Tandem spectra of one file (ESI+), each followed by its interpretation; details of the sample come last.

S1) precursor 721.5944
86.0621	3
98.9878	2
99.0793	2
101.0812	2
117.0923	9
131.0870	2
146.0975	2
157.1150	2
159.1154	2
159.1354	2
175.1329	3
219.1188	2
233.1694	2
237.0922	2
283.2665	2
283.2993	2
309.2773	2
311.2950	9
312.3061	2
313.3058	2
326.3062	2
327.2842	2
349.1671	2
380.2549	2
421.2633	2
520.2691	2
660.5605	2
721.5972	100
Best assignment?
Composition C42H82NaO7+; not identified further. Another ion of the same compound would help confirm this. Retention 8.5 min.

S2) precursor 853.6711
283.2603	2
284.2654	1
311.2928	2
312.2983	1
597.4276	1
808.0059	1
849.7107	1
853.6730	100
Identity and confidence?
Ion formula probably C48H94NaO10+. Another ion of the same compound would help confirm this. Retention 9.5 min.

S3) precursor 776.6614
98.9852	4
117.0908	10	C6H13O2+
173.1550	3
175.1336	4
233.1721	3
255.2338	16
283.1859	4
283.2640	100	C18H35O2+
284.2670	18
285.2652	3
311.2948	10	C20H39O2+
312.3007	6
693.9796	2
776.6591	23	precursor
Identity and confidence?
Ion formula probably C44H90NO9+. Retention 7.8 min.
Candidates for C44H86O9 [M+NH4]+, with the chance of each: CCCCCCCCCCCCCCCC(=O)OCCOCCOCCOCCOCCOCCOC(=O)CCCCCCCCCCCCCCC, p=0.30; something else, p=0.70

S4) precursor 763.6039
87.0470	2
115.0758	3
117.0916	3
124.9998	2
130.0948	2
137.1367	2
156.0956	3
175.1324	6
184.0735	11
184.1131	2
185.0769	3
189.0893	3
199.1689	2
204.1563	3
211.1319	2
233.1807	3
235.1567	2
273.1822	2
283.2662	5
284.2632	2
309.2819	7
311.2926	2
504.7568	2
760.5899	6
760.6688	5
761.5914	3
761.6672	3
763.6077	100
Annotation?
Unknown. Retention 8.6 min.

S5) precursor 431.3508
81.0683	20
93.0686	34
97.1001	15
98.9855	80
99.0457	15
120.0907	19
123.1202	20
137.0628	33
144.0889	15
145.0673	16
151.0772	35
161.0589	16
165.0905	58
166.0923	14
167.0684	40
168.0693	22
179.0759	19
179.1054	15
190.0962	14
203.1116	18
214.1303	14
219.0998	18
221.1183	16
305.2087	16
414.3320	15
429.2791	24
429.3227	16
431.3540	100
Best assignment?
Ion formula probably C28H47O3+. Much of the strong signal is not assigned to this ion. Retention 7.8 min.

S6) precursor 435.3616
98.9838	100	H4O4P+
116.9926	18
119.1116	5
127.1169	9
129.0785	6
202.1081	5
205.1617	6
278.1957	4
362.3876	5
433.2347	3
433.3325	11
Which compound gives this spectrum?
Ion C24H52O4P+, likely [M+H]+ of C24H51O4P; structure open. Class: Organic phosphoric acids and derivatives. Retention 7.4 min.
Candidates for C24H51O4P [M+H]+, with the chance of each: Tris(2-ethylhexyl)phosphate, CCCCC(CC)COP(=O)(OCC(CC)CCCC)OCC(CC)CCCC, p=0.30; dodecyl dihexyl phosphate, CCCCCCCCCCCCOP(=O)(OCCCCCC)OCCCCCC, p=0.05; something else, p=0.65

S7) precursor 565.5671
97.1002	2
127.1474	2
241.2015	3
265.2546	4
281.2951	37	C18H37N2+
282.2784	100	C18H36NO+
283.2809	18
299.3059	43	C18H39N2O+
300.3097	12
309.2775	3
309.3289	28
310.3112	93	C20H40NO+
311.3187	18
326.2918	2
327.3390	37
328.3371	11
547.5598	4
563.5302	3
565.5661	98	precursor
Annotation?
Likely N-[2-(hexadecanoylamino)ethyl]octadecanamide, CCCCCCCCCCCCCCCCCC(=O)NCCNC(=O)CCCCCCCCCCCCCCC or a close isomer (C36H72N2O2, [M+H]+). Retention 8.7 min.
Candidates for C36H72N2O2 [M+H]+, with the chance of each: N-[2-(hexadecanoylamino)ethyl]octadecanamide, CCCCCCCCCCCCCCCCCC(=O)NCCNC(=O)CCCCCCCCCCCCCCC, p=0.72; something else, p=0.28

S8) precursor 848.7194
283.2631	100	C18H35O2+
284.2670	13
311.2949	95	C20H39O2+
312.2975	21
569.3899	2
597.4348	2
598.4510	2
848.7161	34	precursor
Best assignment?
[M+NH4]+ of C48H94O10; a weak lead is CCCCCCCCCCCCCCCCCC(=O)OCCOCCOCCOCCOCCOCCOCCOC(=O)CCCCCCCCCCCCCCC or something close to it. Class: Glycerolipids. Retention 9.4 min.
Candidates for C48H94O10 [M+NH4]+, with the chance of each: CCCCCCCCCCCCCCCCCC(=O)OCCOCCOCCOCCOCCOCCOCCOC(=O)CCCCCCCCCCCCCCC, p=0.44; something else, p=0.56

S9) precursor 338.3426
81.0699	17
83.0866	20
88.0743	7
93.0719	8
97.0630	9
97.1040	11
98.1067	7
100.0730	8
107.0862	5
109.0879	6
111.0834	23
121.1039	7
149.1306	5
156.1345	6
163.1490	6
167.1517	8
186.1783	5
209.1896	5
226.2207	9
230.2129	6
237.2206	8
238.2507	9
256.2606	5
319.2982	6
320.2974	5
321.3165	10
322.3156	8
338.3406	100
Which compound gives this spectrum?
Ion formula probably C22H44NO+. A better scan would help confirm this. Retention 8.3 min.

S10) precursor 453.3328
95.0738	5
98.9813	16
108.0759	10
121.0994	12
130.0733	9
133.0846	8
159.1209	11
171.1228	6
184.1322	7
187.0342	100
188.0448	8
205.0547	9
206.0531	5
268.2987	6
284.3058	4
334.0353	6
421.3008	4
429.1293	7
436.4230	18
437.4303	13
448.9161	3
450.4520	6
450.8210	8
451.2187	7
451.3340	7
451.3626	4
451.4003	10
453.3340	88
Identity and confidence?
Ion formula probably C30H45O3+. A better scan would help confirm this. Much of the strong signal is not assigned to this ion. Retention 8.3 min.

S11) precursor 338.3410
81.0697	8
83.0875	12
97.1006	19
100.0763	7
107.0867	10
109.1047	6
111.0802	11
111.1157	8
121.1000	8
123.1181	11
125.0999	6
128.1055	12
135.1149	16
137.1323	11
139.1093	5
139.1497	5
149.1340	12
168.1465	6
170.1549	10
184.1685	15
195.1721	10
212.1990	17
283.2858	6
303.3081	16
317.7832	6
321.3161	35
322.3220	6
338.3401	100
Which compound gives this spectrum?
Composition C22H44NO+; not identified further. A better scan would help confirm this. Retention 7.7 min.

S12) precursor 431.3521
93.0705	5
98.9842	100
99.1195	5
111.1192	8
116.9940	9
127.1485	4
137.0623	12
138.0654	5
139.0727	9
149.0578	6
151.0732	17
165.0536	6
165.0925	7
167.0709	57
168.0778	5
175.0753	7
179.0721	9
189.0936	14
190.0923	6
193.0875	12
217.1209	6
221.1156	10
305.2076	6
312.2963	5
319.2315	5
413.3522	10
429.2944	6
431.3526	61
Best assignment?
Ion formula probably C28H47O3+. Much of the strong signal is not assigned to this ion. Retention 8.1 min.

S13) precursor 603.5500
93.0704	2
98.9841	100	H4O4P+
116.9962	11
267.1710	12	C12H28O4P+
401.3241	2
435.3582	8	C24H52O4P+
603.5426	4	precursor
Which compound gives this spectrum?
Ion formula probably C36H76O4P+. A better scan would help confirm this. Retention 8.8 min.
Candidates for C36H75O4P [M+H]+, with the chance of each: Distearyl phosphate, CCCCCCCCCCCCCCCCCCOP(=O)(O)OCCCCCCCCCCCCCCCCCC, p=0.17; tridodecyl phosphate, CCCCCCCCCCCCOP(=O)(OCCCCCCCCCCCC)OCCCCCCCCCCCC, p=0.10; tris(5-propan-2-ylnonan-5-yl) phosphate, CCCCC(CCCC)(OP(=O)(OC(CCCC)(CCCC)C(C)C)OC(CCCC)(CCCC)C(C)C)C(C)C, p=0.03; something else, p=0.70

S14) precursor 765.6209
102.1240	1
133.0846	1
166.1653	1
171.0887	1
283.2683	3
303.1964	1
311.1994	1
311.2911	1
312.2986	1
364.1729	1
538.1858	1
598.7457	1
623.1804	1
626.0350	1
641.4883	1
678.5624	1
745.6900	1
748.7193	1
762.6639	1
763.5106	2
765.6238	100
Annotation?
Ion formula probably C46H85O8+. A better scan would help confirm this. Retention 9.9 min.

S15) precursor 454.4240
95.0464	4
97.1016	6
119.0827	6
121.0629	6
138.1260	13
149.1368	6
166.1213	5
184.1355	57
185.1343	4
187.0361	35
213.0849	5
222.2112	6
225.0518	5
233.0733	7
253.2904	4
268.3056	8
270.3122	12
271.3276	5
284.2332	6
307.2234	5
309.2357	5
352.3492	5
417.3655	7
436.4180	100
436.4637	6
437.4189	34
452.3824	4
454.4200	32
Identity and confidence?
Composition C28H56NO3+; not identified further. A better scan would help confirm this. Retention 7.5 min.

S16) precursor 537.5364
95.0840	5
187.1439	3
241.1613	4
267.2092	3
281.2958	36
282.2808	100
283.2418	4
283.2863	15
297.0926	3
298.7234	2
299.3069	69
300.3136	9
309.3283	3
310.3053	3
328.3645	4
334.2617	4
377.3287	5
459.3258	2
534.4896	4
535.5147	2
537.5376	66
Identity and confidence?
Ion formula probably C34H69N2O2+. A better scan would help confirm this. Retention 9.7 min.

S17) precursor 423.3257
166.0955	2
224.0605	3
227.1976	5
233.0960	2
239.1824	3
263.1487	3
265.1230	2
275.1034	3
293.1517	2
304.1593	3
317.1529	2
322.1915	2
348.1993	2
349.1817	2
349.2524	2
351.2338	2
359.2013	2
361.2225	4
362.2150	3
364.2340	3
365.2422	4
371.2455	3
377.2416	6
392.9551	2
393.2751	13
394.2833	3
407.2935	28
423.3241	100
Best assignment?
Composition C29H43O2+; not identified further. A better scan would help confirm this. Retention 8.2 min.

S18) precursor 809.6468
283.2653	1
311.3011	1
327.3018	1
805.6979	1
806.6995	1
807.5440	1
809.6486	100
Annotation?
Ion formula probably C46H90NaO9+. Another ion of the same compound would help confirm this. Retention 9.7 min.

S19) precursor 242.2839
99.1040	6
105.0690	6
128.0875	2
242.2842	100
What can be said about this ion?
Ion formula probably C16H36N+. Retention 7.3 min.

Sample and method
MS platform: maXis
Run type: blank
Data set: AMG 500 09202016
MassIVE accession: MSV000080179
